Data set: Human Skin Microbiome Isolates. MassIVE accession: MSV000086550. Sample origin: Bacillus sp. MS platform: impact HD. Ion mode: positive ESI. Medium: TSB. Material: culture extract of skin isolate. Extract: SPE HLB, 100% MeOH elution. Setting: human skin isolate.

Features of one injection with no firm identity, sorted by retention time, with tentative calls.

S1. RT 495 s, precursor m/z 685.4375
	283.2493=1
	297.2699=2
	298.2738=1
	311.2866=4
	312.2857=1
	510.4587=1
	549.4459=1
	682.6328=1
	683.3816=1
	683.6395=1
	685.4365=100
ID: Tentatively Tris(2,4-di-tert-butylphenyl)phosphate, CC(C)(C)c1ccc(OP(=O)(Oc2ccc(C(C)(C)C)cc2C(C)(C)C)Oc2ccc(C(C)(C)C)cc2C(C)(C)C)c(C(C)(C)C)c1 (C42H63O4P, [M+Na]+). Likely class: Organic phosphoric acids and derivatives. This ion alone may not settle the call. Estimated probability 0.61.
Peaks:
685.4365 C42H63NaO4P+ precursor
549.4459 C41H57+

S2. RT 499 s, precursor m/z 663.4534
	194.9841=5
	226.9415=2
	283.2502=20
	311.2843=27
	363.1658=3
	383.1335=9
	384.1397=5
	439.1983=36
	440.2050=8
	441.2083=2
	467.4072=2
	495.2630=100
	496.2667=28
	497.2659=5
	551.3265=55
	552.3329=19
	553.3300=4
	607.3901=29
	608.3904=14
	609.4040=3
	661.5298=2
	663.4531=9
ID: Composition C42H64O4P+; not identified further. A better scan would help confirm this.

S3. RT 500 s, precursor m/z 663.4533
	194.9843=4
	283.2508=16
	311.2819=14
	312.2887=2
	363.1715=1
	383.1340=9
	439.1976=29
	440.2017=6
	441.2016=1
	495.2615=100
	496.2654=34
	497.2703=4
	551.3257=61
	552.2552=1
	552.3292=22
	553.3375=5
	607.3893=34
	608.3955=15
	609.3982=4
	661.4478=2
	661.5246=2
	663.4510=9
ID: Composition C42H64O4P+; not identified further. A better scan would help confirm this.

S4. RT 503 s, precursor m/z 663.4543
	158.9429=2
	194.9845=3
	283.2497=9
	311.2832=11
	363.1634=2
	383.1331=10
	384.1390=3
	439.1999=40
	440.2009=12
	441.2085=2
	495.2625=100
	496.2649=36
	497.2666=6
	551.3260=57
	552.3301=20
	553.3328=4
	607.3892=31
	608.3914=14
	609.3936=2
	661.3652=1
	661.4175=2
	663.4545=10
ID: Composition C42H64O4P+; not identified further. A better scan would help confirm this.

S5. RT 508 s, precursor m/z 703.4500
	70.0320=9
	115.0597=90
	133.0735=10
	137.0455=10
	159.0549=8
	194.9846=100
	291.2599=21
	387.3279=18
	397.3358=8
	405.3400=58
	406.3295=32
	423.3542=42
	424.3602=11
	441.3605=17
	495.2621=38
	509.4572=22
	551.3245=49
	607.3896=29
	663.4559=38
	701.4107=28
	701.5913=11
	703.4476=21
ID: Tentative composition C42H65NaO5P+. A better scan would help confirm this.

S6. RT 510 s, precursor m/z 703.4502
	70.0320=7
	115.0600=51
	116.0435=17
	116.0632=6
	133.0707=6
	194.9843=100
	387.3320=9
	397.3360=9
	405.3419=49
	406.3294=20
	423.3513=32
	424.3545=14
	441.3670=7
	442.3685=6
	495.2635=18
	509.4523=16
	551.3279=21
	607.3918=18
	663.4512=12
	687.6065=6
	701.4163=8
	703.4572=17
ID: Tentative composition C42H65NaO5P+. A better scan would help confirm this.

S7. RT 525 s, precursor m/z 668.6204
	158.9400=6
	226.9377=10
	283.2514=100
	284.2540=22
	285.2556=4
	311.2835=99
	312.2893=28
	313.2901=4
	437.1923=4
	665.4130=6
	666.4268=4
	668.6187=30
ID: Tentative composition C41H82NO5+. The call may need more than this one scan.

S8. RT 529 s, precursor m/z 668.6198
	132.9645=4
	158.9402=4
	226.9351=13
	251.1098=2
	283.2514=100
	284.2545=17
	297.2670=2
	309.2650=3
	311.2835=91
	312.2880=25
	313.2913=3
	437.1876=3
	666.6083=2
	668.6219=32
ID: Tentative composition C41H82NO5+. The call may need more than this one scan.

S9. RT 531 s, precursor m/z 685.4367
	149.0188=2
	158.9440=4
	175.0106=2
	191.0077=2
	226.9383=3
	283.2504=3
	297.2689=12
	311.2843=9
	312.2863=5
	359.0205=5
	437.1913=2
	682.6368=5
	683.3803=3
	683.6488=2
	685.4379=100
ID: Composition C42H63NaO4P+; not identified further. This ion alone may not settle the call.

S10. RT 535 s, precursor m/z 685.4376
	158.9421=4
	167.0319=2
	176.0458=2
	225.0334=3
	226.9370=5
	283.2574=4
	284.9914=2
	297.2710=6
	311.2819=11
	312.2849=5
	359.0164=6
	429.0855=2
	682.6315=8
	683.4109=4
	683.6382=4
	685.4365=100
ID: Composition C42H63NaO4P+; not identified further. This ion alone may not settle the call.

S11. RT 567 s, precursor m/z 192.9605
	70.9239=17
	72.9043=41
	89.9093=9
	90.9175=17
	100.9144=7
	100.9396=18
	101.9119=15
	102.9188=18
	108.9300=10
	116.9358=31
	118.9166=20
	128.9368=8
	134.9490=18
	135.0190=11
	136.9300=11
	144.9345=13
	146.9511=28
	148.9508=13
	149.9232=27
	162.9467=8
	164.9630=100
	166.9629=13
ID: Likely inorganic or metal-containing ion. Estimated probability 0.80.

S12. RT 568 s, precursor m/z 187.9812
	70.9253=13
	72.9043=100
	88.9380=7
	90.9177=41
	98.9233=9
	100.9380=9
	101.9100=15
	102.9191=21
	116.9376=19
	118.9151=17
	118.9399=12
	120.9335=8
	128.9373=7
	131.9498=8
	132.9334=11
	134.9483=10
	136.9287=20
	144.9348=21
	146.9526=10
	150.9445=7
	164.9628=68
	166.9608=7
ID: Likely inorganic or metal-containing ion. Estimated probability 0.80.

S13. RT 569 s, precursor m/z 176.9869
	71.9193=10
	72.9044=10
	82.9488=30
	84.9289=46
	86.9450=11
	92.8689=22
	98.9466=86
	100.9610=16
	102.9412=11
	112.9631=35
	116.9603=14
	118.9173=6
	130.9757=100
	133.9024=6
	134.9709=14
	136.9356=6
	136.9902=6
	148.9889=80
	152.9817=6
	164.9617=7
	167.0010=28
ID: Likely inorganic or metal-containing ion. Estimated probability 0.80.

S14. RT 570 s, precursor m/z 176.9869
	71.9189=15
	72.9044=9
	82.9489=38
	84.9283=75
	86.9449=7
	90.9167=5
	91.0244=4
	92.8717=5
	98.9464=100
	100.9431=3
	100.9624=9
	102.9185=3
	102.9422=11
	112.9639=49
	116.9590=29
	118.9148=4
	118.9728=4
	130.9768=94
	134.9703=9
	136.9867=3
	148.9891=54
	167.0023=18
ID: Likely inorganic or metal-containing ion. Estimated probability 0.80.

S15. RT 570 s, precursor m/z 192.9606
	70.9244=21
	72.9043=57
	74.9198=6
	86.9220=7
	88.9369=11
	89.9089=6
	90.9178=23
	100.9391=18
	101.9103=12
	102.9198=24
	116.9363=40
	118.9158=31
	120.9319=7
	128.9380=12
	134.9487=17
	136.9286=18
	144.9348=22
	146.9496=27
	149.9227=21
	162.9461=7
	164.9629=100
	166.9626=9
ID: Likely inorganic or metal-containing ion. Estimated probability 0.80.
